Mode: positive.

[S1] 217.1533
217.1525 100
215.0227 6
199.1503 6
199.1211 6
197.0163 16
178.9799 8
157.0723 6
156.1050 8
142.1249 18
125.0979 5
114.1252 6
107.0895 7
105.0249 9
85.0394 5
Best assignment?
Low-mass fragments fit 85.0394 C3H5N2O+. No formula scored well. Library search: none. Elutes at 2.9 min.

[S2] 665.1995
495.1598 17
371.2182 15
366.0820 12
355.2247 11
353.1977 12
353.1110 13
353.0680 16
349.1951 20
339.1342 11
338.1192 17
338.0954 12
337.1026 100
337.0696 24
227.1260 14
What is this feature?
Candidate ion formulas, none certain: C26H37N2O18+ 0.13. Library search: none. Elutes at 5.5 min.

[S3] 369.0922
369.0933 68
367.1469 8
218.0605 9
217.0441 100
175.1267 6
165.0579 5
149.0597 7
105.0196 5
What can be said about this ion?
Candidate ion formulas, none certain: C16H21N2O4S2+ 0.09. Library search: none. Elutes at 5.1 min.

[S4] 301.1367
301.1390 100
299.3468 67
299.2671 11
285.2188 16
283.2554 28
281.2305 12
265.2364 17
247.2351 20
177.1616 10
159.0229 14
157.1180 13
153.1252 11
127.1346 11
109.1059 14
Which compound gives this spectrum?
Ion formula C16H22NaO4+; adduct and structure open. This ion alone may not settle the call. Some main peaks are unassigned, so the spectrum may be mixed. Elutes at 6.3 min.

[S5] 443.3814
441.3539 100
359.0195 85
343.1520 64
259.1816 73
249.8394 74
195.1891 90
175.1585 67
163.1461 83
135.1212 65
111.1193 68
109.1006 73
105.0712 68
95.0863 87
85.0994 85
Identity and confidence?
Low-mass fragments fit 95.0863 C7H11+. No formula scored well. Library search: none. Elutes at 9.0 min.

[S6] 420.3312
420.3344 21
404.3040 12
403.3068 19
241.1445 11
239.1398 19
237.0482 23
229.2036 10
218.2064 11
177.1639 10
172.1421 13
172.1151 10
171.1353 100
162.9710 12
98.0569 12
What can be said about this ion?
Tentative composition C22H46NO6+. Some main peaks are unassigned, so the spectrum may be mixed. Elutes at 7.4 min.

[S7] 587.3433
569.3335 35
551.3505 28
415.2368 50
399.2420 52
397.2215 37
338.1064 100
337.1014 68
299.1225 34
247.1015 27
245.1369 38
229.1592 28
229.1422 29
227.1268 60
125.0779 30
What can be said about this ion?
Mass differences fit H2O to 569.3335. No formula scored well. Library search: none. Elutes at 5.6 min.

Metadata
Sample origin: Homo sapiens
Mass spectrometer: maXis
Preparation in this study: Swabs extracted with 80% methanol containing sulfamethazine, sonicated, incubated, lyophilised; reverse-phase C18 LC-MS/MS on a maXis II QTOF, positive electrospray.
Sample: treatment: decomposition of donor body outdoors; clinical group: deceased; extract: 80% methanol; method: reverse phase C18, positive ESI, maXis II; material: skin swab
Data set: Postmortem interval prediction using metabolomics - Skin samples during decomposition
